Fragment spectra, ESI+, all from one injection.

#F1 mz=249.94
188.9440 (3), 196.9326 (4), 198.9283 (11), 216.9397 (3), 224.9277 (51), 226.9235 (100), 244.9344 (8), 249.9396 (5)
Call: Reads as inorganic or metal-containing ion. Confidence 0.80. Retention time: 8.2 min.

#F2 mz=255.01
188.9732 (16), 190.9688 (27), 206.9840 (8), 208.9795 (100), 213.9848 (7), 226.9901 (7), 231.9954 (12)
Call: Reads as inorganic or metal-containing ion. Confidence 0.80. Retention time: 8.2 min.

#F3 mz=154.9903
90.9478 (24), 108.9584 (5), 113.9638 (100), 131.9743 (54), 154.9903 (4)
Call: Reads as inorganic or metal-containing ion. Confidence 0.80. Retention time: 8.2 min.

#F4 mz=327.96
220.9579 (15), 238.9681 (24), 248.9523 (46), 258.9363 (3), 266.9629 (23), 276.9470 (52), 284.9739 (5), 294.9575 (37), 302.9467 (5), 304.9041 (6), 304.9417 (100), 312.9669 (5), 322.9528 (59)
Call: Reads as inorganic or metal-containing ion. Confidence 0.80. Retention time: 8.2 min.

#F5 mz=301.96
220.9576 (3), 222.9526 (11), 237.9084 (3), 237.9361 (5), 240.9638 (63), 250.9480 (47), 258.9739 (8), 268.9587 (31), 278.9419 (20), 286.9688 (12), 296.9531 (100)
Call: Reads as inorganic or metal-containing ion. Confidence 0.80. Retention time: 8.3 min.

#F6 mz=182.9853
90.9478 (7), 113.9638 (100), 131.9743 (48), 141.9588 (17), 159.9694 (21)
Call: Reads as inorganic or metal-containing ion. Confidence 0.80. Retention time: 8.3 min.

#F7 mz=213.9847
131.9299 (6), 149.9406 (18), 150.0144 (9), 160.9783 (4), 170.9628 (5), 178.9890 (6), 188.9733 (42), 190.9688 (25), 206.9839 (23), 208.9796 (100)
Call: Reads as inorganic or metal-containing ion. Confidence 0.80. Retention time: 8.3 min.

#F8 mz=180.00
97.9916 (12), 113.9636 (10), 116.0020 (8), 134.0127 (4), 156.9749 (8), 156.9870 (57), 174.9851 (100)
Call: Reads as inorganic or metal-containing ion. Confidence 0.80. Retention time: 8.3 min.

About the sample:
Mass spectrometer: Q-Exactive
Study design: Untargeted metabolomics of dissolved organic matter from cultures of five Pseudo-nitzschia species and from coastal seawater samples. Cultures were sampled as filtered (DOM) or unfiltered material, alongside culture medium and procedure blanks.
Sample: run type: blank
Title: Pseudonitzschia Metabolomes
